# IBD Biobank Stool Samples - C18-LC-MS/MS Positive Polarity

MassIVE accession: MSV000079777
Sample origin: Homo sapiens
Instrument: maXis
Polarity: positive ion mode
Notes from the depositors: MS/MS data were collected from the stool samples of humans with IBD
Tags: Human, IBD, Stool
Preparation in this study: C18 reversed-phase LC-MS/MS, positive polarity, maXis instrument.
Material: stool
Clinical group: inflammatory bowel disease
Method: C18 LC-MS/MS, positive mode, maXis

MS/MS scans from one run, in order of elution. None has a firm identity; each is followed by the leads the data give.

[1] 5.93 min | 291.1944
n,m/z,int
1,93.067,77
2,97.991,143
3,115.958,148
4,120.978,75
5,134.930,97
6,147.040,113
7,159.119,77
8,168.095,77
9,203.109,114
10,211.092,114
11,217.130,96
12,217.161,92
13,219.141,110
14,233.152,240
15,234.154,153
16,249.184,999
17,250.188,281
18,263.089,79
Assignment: Precursor loses C2H2O to 249.184. Best ion formula, uncertain: C18H27O3+.
Possible structures for C18H26O3 [M+H]+ (probability): 30% Inocoterone acetate, CCC1=C2CCC3(C)C(OC(C)=O)CCC3C2CCC1=O; 70% none of these

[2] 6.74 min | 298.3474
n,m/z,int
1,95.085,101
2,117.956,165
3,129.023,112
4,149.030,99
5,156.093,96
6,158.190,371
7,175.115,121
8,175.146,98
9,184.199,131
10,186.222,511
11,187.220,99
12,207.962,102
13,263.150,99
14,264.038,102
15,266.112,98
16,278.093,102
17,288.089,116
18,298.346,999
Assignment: Best ion formula, uncertain: C20H44N+.

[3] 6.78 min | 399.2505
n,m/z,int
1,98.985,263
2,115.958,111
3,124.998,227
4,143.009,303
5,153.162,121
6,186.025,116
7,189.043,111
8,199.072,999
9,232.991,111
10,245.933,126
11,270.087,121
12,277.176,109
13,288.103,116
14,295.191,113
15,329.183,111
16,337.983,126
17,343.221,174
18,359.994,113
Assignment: Composition C18H40O7P+; not identified further. This ion alone may not settle the call. Some main peaks are unassigned, so the spectrum may be mixed.

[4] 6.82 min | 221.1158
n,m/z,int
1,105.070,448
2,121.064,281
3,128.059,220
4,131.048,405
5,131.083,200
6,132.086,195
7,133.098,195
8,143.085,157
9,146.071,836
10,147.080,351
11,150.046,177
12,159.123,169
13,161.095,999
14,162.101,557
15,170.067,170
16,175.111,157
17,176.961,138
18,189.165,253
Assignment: Precursor loses CH2O2 to 175.111, C2H4O2 to 161.095. Best ion formula, uncertain: C13H17O3+.

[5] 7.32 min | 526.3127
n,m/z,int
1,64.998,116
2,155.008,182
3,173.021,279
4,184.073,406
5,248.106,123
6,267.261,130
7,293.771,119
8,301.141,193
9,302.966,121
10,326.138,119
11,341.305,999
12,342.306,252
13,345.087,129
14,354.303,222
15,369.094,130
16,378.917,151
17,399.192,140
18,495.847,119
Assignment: Tentatively the lipid LPS 18:0 (C24H48NO9P, [M+H]+).

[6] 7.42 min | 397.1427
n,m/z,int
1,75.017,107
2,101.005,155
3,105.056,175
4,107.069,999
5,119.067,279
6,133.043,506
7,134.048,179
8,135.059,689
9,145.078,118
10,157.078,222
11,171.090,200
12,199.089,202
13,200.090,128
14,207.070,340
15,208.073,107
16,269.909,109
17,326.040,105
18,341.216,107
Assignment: By mass alone: 107.069 C4H11O3+. Ranked ion formulas (unconfirmed): C18H25N2O6S+, score 0.12. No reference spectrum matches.

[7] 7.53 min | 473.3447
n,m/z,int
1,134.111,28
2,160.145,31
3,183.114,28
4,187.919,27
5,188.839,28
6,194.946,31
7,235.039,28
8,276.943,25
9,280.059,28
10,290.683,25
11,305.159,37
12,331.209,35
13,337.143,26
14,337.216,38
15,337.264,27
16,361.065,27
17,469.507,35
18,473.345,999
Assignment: Best ion formula, uncertain: C24H50NaO7+. This ion alone may not settle the call.

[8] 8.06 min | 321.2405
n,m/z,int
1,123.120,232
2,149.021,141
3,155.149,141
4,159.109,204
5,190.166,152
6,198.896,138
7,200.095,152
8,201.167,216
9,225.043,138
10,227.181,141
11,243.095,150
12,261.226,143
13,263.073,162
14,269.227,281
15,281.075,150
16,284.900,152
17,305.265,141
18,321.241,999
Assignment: Best ion formula, uncertain: C18H34NaO3+. This ion alone may not settle the call. Some main peaks are unassigned, so the spectrum may be mixed.
